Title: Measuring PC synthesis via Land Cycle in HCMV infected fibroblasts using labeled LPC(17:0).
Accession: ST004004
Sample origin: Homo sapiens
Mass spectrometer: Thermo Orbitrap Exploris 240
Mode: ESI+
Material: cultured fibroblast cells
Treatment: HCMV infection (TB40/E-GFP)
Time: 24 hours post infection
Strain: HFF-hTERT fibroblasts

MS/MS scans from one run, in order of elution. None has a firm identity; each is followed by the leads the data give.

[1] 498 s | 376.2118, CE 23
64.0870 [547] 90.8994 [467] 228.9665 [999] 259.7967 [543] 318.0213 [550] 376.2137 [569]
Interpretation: Best ion formula, uncertain: C21H30NO5+. A better scan would help confirm this. Some main peaks are unassigned, so the spectrum may be mixed.

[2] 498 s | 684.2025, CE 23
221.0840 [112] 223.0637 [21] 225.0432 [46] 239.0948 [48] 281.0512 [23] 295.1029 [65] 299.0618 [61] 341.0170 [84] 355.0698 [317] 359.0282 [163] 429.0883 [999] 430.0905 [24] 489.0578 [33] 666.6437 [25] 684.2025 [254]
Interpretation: Reads as siloxane background ion. Confidence 0.95. The spectrum may be mixed.

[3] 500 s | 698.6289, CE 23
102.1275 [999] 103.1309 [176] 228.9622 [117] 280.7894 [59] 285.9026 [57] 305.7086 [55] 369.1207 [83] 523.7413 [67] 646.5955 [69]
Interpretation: Best ion formula, uncertain: C42H84NO6+. A better scan would help confirm this. Confidence 0.75.
